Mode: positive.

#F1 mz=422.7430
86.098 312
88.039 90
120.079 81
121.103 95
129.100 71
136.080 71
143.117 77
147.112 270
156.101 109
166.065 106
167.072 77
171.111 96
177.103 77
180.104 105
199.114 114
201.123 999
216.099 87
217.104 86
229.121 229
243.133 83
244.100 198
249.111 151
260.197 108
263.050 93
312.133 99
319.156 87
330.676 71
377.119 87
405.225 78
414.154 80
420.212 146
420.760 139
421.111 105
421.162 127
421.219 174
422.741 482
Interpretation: Small ions: 147.112 C6H15N2O2+, 88.039 C3H6NO2+. No formula scored well. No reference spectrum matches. tR 2.5 min.

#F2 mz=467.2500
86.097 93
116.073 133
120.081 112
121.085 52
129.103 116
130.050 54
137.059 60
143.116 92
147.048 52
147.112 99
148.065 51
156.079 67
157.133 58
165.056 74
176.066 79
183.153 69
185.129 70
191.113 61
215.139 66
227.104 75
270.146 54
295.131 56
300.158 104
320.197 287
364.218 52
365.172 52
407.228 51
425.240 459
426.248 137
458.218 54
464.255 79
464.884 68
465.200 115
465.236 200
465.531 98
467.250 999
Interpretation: Neutral losses: C2H2O to 425.240, C2H4O2 to 407.228. Small ions: 147.112 C6H15N2O2+, 130.050 C5H8NO3+, 129.103 C6H13N2O+, 120.081 C8H10N+, 86.097 C5H12N+. Possible markers: 120.081 (phenylalanine immonium), 86.097 (leucine or isoleucine immonium). Formula candidates: C22H35N4O7+ (score 0.10, explains 69%). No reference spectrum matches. tR 2.5 min.

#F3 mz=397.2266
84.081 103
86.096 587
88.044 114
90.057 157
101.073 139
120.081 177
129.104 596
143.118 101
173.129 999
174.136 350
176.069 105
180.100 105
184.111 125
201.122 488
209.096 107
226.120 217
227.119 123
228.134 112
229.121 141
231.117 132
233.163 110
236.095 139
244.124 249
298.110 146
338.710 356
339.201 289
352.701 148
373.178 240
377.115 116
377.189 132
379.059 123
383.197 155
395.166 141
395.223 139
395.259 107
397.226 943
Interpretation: Small ions: 120.081 C8H10N+, 86.096 C5H12N+, 84.081 C5H10N+. Possible markers: 120.081 (phenylalanine immonium), 86.096 (leucine or isoleucine immonium). No formula scored well. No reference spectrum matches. tR 2.5 min.

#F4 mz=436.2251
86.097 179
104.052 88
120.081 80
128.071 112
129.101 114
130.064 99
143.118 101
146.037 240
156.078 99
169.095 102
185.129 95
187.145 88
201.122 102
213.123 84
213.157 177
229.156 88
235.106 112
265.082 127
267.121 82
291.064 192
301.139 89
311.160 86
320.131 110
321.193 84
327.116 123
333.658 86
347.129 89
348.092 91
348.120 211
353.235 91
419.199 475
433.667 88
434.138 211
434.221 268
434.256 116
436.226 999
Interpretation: Ion formula probably C25H30N3O4+. A better scan would help confirm this. tR 2.5 min.

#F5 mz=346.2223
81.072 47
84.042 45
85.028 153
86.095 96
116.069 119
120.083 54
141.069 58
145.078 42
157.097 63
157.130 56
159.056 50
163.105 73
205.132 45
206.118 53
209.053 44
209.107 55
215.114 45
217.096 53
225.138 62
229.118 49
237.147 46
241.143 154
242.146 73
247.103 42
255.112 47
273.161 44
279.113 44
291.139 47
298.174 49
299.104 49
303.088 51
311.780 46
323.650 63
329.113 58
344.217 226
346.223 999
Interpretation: Small ions: 116.069 C5H10NO2+, 85.028 C4H5O2+. No formula scored well. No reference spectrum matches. tR 2.6 min.

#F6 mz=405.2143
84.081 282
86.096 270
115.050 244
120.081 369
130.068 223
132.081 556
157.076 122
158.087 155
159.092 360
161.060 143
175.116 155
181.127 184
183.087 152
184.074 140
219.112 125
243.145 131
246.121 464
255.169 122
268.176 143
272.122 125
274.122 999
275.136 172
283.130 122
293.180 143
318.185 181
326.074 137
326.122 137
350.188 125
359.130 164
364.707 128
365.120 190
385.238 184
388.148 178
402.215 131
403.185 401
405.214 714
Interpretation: Small ions: 157.076 C10H9N2+, 132.081 C9H10N+, 120.081 C8H10N+, 86.096 C5H12N+, 84.081 C5H10N+. Possible markers: 120.081 (phenylalanine immonium), 84.081 (lysine or pipecolate immonium). No formula scored well. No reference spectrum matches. tR 2.6 min.

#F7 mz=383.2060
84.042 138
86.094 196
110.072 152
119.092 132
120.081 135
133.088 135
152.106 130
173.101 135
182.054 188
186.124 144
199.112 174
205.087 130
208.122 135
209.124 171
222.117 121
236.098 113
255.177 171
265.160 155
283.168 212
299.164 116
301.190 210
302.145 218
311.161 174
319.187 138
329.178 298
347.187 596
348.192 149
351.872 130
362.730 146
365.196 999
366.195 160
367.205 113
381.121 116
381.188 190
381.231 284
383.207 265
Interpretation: Neutral losses: H2O to 365.196. Small ions: 120.081 C8H10N+. No formula scored well. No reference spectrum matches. tR 2.6 min.

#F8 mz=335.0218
84.043 35
110.070 33
111.115 36
122.055 37
135.081 41
145.025 47
154.033 34
161.098 39
170.091 36
179.087 55
181.066 79
184.076 45
187.112 34
197.149 35
199.073 100
216.093 33
227.072 44 C14H11O3+
241.121 48
255.064 999 C15H11O4+
256.066 79
257.085 40
263.160 39
269.166 59
277.101 41
281.167 36
299.118 37
309.177 42
316.672 38
317.147 35
319.154 38
333.142 54
333.194 47
333.222 51
335.022 655 C15H11O7S+ (precursor)
Interpretation: Likely formula C15H10O7S ([M+H]+, ion C15H11O7S+). A better scan would help confirm this. tR 2.6 min.
Chance of each structure for C15H10O7S [M+H]+: [3-(4-hydroxyphenyl)-4-oxochromen-7-yl] hydrogen sulfate, O=c1c(-c2ccc(O)cc2)coc2cc(OS(=O)(=O)O)ccc12 0.15 | Daidzein 4'-sulfate, O=c1c(-c2ccc(OS(=O)(=O)O)cc2)coc2cc(O)ccc12 0.10 | something else 0.75

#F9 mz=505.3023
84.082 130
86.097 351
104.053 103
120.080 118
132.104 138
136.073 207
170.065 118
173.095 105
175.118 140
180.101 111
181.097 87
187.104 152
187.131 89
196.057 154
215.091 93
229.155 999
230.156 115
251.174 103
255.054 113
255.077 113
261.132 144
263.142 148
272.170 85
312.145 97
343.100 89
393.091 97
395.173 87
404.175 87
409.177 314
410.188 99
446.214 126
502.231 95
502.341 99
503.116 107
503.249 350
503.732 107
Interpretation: Small ions: 86.097 C5H12N+, 84.082 C5H10N+. Possible markers: 86.097 (leucine or isoleucine immonium). No formula scored well. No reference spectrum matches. tR 2.7 min.

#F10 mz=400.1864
86.096 158 C5H12N+
88.038 162 C3H6NO2+
88.944 155
116.071 131 C5H10NO2+
120.082 620 C8H10N+
121.083 203
132.104 127
142.034 158
144.078 134
156.079 155
166.083 255 C4H12N3O4+
171.115 262
181.094 117
185.129 134 C9H17N2O2+
198.107 124
207.112 999 C11H15N2O2+
211.135 203 C15H17N+•
213.065 127 C12H9N2O2+
229.121 176
231.178 172
235.109 393 C12H15N2O3+
236.073 121
243.125 158 C15H17NO2+•
245.194 165
272.145 121 C20H18N+
273.120 148
283.063 152
293.104 176 C18H15NO3+•
295.181 148 C19H23N2O+
309.087 145
364.871 141
376.167 127
391.211 138
397.702 152
398.169 148
398.249 162
Interpretation: Ion formula probably C21H26N3O5+. tR 2.7 min.
Chance of each structure for C21H25N3O5 [M+H]+: Ser-Phe-Phe, NC(CO)C(=O)NC(Cc1ccccc1)C(=O)NC(Cc1ccccc1)C(=O)O 0.20 | Ala-Tyr-Phe, CC(N)C(=O)NC(Cc1ccc(O)cc1)C(=O)NC(Cc1ccccc1)C(=O)O 0.14 | NCC(O)C(=O)NC(Cc1ccccc1)C(=O)NC(Cc1ccccc1)C(=O)O 0.06 | Phe-Ser-Phe, NC(Cc1ccccc1)C(=O)NC(CO)C(=O)NC(Cc1ccccc1)C(=O)O 0.04 | something else 0.56

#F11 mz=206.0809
84.082 26
128.050 125 C9H6N+
128.985 24
129.056 22
146.060 999 C9H8NO+
147.061 91
168.104 25
174.054 403 C10H8NO2+
175.058 87
188.089 22
206.080 585 C11H12NO3+ (precursor)
Interpretation: Ion formula probably C11H12NO3+. A better scan would help confirm this. tR 2.7 min.

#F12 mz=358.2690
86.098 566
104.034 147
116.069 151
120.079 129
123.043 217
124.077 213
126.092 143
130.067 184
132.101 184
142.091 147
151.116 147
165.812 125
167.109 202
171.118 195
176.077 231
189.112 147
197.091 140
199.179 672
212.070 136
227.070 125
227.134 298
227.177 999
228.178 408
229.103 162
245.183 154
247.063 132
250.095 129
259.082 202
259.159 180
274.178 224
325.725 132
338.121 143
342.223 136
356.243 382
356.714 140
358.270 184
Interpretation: Ion formula probably C18H36N3O4+. A better scan would help confirm this. tR 2.7 min.

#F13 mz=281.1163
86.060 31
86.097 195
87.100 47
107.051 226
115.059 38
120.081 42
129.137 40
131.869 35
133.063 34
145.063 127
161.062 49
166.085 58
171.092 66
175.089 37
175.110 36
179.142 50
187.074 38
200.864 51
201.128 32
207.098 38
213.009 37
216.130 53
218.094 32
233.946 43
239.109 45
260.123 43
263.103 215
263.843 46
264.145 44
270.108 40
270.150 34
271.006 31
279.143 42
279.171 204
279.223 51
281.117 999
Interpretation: Small ions: 120.081 C8H10N+, 86.097 C5H12N+, 86.060 C4H8NO+. Possible markers: 120.081 (phenylalanine immonium), 86.097 (leucine or isoleucine immonium). No formula scored well. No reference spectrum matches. tR 2.8 min.

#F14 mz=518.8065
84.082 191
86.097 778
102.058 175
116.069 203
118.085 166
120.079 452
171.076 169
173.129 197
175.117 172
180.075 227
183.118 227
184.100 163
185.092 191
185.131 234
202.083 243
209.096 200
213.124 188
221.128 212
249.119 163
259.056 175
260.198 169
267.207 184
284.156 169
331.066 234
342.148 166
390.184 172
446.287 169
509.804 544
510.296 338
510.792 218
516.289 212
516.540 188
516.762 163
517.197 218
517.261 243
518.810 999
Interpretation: Small ions: 118.085 C5H12NO2+, 86.097 C5H12N+. Possible markers: 86.097 (leucine or isoleucine immonium). No formula scored well. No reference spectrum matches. tR 2.8 min.

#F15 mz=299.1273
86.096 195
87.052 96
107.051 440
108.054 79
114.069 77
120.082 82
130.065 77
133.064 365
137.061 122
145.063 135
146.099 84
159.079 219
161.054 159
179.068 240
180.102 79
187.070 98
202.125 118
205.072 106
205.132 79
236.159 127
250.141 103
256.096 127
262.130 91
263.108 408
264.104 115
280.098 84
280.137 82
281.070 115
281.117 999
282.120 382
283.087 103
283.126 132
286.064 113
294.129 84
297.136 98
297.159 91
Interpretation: Neutral losses: H2O to 281.117. Small ions: 130.065 C9H8N+, 120.082 C8H10N+, 86.096 C5H12N+. Possible markers: 86.096 (leucine or isoleucine immonium). No formula scored well. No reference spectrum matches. tR 2.8 min.

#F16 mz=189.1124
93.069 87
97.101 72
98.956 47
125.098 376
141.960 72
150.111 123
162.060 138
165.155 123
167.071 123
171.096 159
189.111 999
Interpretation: Likely formula C9H16O4 ([M+H]+, ion C9H17O4+). tR 2.8 min.

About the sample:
Sample origin: Mus musculus
Acquired on: maXis
Preparation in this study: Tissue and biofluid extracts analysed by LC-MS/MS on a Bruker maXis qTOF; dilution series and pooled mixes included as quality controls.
Material: cecum
Title: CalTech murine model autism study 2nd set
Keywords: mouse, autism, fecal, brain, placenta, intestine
